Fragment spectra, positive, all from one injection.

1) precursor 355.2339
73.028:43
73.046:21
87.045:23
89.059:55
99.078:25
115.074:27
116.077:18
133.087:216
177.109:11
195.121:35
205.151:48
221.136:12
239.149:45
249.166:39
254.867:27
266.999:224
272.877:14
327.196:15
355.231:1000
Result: Ion formula C16H35O8+; adduct and structure open. This scan alone may not settle the call. tR 4.4 min.

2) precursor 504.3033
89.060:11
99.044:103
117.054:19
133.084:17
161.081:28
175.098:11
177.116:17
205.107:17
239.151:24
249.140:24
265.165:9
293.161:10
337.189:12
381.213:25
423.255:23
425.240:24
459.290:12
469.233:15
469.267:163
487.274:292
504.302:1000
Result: Precursor loses NH3 to 487.274, H2O + NH3 to 469.267. Small ions: 117.054 C5H9O3+. Candidate ion formulas, none certain: C25H43N3NaO6+ (score 0.17, explains 90%). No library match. tR 4.4 min.

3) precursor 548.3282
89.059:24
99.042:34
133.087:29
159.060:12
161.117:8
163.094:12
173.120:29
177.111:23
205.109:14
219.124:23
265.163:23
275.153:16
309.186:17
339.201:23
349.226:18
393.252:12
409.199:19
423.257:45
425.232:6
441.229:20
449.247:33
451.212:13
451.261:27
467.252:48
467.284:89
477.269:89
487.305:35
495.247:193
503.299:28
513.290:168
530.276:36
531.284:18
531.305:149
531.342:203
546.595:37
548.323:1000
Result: Tentative composition C23H50NO13+. This spectrum alone may not be enough to confirm it. tR 4.6 min.

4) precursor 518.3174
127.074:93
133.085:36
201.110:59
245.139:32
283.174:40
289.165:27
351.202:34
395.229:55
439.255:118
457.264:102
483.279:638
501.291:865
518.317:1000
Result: Precursor loses NH3 to 501.291, H2O + NH3 to 483.279. Formula: undetermined. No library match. tR 4.7 min.

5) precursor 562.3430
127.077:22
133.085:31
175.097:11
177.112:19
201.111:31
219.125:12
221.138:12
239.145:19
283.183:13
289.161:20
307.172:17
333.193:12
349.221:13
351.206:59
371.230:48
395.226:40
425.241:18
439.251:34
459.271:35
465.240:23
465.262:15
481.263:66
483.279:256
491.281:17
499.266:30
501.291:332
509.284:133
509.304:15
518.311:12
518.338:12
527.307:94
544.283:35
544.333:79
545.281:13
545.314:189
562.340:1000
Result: Precursor loses NH3 to 545.314, H2O to 544.333. Formula: undetermined. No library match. tR 4.7 min.

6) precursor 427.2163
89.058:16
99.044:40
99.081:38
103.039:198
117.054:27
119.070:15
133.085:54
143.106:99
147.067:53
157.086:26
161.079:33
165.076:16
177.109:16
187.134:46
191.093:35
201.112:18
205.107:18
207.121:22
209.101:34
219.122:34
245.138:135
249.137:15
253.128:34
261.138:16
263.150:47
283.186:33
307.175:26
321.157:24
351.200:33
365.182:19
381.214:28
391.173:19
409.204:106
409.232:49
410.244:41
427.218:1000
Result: Likely formula C18H34O11 ([M+H]+, ion C18H35O11+). (p = 0.75). tR 4.8 min.
Assigned peaks: 427.218: C18H35O11+ precursor; 409.204: C18H33O10+ loss of H2O; 365.182: C16H29O9+ loss of C2H6O2; 351.200: C16H31O8+ loss of C2H4O3; 307.175: C14H27O7+; 253.128: C10H21O7+; 245.138: C12H21O5+; 219.122: C10H19O5+; 209.101: C8H17O6+; 207.121: C9H19O5+; 205.107: C9H17O5+; 201.112: C10H17O4+; 187.134: C10H19O3+; 165.076: C6H13O5+; 157.086: C8H13O3+; 143.106: C8H15O2+; 133.085: C6H13O3+; 119.070: C5H11O3+; 117.054: C5H9O3+; 103.039: C4H7O3+; 99.081: C6H11O+; 99.044: C5H7O2+
Chance of each structure for C18H34O11 [M+H]+: O=C(O)CCOCCOCCOCCOCCOCCOCCOCCC(=O)O 39%; COC(=O)COCCOCCOCCOCCOCCOCCOCC(=O)OC 7%; COC(=O)COCCOCCOCCOCCOCCOCCOCCC(=O)O 7%; COC(=O)CCOCCOCCOCCOCCOCCOCCOCC(=O)O 5%; none of these 42%

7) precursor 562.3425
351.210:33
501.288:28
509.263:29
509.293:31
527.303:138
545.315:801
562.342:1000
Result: Precursor loses NH3 to 545.315, H2O + NH3 to 527.303. Formula: undetermined. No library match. tR 5.0 min.

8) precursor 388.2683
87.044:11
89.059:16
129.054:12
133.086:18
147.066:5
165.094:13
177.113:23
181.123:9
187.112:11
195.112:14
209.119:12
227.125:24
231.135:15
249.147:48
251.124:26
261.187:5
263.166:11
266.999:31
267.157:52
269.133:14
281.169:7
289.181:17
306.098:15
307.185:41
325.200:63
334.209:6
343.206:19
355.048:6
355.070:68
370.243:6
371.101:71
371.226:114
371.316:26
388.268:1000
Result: Small ions: 89.059 C4H9O2+, 87.044 C4H7O2+. Formula: undetermined. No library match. tR 5.2 min.

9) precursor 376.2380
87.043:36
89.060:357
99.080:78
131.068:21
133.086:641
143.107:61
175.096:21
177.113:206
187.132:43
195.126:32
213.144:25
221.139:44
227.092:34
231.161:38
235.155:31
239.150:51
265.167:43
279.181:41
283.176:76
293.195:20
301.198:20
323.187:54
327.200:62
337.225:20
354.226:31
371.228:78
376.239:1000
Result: Small ions: 89.060 C4H9O2+, 87.043 C4H7O2+. Formula: undetermined. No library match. tR 5.2 min.

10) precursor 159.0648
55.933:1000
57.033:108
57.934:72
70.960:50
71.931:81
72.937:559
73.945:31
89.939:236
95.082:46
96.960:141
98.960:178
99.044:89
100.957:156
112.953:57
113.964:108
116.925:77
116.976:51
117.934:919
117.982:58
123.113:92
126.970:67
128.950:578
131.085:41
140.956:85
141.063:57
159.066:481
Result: Ion formula C7H11O4+; adduct and structure open. This scan alone may not settle the call. Much of the strong signal is not assigned to this ion. tR 5.2 min.

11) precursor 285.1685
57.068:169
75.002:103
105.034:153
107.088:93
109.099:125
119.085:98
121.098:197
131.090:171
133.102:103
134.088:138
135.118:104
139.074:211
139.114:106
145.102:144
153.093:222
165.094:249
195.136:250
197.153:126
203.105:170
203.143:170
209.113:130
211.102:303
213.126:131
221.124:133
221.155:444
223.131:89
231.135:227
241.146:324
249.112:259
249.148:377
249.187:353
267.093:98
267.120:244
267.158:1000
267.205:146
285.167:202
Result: Ion formula C15H25O5+; adduct and structure open. tR 5.3 min.

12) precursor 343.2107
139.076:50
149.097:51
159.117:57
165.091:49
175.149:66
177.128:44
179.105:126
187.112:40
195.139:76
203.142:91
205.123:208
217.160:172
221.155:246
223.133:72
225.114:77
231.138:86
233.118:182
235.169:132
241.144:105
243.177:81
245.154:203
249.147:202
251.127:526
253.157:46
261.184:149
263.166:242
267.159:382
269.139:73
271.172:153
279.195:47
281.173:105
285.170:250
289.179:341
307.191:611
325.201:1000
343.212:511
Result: Likely formula C18H30O6 ([M+H]+, ion C18H31O6+). (p = 0.79). tR 5.3 min.
Assigned peaks: 343.212: C18H31O6+ precursor; 325.201: C18H29O5+ loss of H2O; 307.191: C18H27O4+ loss of 2 H2O; 289.179: C18H25O3+ loss of 3 H2O; 285.170: C15H25O5+ loss of C3H6O; 281.173: C16H25O4+ loss of C2H6O2; 279.195: C17H27O3+ loss of CH2O2 + H2O; 269.139: C14H21O5+ loss of C4H10O; 267.159: C15H23O4+ loss of C3H8O2; 261.184: C17H25O2+ loss of CH6O4; 253.157: C18H21O+ loss of H10O5; 249.147: C15H21O3+ loss of C3H10O3; 245.154: C16H21O2+ loss of C2H10O4; 241.144: C13H21O4+; 235.169: C15H23O2+; 231.138: C15H19O2+; 223.133: C13H19O3+; 179.105: C11H15O2+; 177.128: C12H17O+; 175.149: C13H19+; 165.091: C10H13O2+; 159.117: C12H15+; 149.097: C10H13O+; 139.076: C8H11O2+

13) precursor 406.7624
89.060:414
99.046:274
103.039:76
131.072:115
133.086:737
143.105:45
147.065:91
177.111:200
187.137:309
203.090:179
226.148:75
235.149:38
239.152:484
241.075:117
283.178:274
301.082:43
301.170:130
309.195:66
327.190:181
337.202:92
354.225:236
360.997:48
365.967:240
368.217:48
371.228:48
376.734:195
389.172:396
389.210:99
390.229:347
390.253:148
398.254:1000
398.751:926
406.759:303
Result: Small ions: 133.086 C6H13O3+, 103.039 C4H7O3+, 89.060 C4H9O2+. Formula: undetermined. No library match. tR 5.3 min.

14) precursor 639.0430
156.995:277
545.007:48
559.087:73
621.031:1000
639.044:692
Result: Precursor loses H2O to 621.031. Candidate ion formulas, none certain: C17H25N2O20P2+ (score 0.28, explains 100%). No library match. tR 7.1 min.

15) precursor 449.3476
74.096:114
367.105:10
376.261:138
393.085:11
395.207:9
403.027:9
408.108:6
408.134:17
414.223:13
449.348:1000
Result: Small ions: 74.096 C4H12N+. Candidate ion formulas, none certain: C25H45N4O3+ (score 0.08, explains 50%). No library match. tR 7.6 min.

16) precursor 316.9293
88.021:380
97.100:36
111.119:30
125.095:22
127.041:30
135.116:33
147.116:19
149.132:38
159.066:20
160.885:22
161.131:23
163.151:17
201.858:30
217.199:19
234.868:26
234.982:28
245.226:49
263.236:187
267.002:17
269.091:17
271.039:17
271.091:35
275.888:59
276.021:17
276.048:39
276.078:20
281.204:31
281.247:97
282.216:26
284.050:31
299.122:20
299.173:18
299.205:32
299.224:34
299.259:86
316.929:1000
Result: Small ions: 97.100 C7H13+. Formula: undetermined. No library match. tR 7.7 min.

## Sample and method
Organism: Escherichia coli
Acquired on: TripleTOF 6600
Run details: strain: W3110; time: 5 h (logarithmic phase)
Dataset: Multi-omics of E coli W3110 microbeMASST submission
